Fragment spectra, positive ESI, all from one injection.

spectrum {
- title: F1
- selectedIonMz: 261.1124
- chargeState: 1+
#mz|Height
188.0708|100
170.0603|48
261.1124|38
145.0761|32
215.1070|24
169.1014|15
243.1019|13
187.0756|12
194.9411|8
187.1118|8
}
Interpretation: Composition C15H17O4+; not identified further. Some main peaks are unassigned, so the spectrum may be mixed. Eluted at 232 s.

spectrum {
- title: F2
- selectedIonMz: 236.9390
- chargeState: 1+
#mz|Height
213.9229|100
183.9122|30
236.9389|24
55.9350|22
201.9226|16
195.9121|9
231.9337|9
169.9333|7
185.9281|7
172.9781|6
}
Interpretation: Reads as inorganic or metal-containing ion. Eluted at 232 s.

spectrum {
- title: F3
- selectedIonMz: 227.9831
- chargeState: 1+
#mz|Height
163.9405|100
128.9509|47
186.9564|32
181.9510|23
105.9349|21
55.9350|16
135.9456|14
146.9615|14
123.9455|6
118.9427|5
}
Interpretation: Reads as inorganic or metal-containing ion. Eluted at 233 s.

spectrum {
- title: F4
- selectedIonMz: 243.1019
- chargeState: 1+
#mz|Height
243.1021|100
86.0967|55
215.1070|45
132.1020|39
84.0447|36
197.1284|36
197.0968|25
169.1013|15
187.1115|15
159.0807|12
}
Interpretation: Precursor loses CO to 215.1070, CH2O2 to 197.0968, C2H2O3 to 169.1013. By mass alone: 169.1013 C13H13+, 132.1020 C6H14NO2+, 86.0967 C5H12N+, 84.0447 C4H6NO+. Commonly read as 86.0967 (leucine or isoleucine immonium), 84.0447 (glutamate or glutamine fragment), though other structures fit. Eluted at 233 s.

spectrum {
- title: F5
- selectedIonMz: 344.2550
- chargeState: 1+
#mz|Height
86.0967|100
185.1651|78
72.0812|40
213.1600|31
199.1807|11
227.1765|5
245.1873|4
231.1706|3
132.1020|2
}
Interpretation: Tentatively Val-Leu-Ile, CCC(C)C(NC(=O)C(CC(C)C)NC(=O)C(N)C(C)C)C(=O)O or a related isomer (C17H33N3O4, [M+H]+). Class: Polypeptides. Eluted at 234 s.
Annotated peaks: 72.0812 C4H10N+; 86.0967 C5H12N+; 185.1651 C10H21N2O+ (loss of C7H13NO3); 199.1807 C11H23N2O+ (loss of C6H11NO3); 213.1600 C11H21N2O2+ (loss of C6H13NO2); 227.1765 C12H23N2O2+ (loss of C5H11NO2); 245.1873 C12H25N2O3+ (loss of C5H9NO)

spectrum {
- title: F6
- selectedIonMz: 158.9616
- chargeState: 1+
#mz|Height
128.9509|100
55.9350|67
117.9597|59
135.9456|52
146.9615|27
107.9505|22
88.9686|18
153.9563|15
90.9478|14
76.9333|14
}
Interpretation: Reads as inorganic or metal-containing ion. Eluted at 234 s.

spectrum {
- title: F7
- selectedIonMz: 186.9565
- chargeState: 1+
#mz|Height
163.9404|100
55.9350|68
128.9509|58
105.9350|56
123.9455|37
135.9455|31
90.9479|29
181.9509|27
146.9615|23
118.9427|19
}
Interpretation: Reads as inorganic or metal-containing ion. Eluted at 234 s.

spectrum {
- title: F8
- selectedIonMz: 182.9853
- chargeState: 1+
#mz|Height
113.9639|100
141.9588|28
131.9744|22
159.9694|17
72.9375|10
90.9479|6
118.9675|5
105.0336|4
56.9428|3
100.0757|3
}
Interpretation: Reads as inorganic or metal-containing ion. Eluted at 235 s.

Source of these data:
Mass spectrometer: Q Exactive
Material: Lettuce
Method: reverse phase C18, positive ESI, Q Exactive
Extract: methanol-water 4:1
Data set: Burger ingredients common human diet
Tags: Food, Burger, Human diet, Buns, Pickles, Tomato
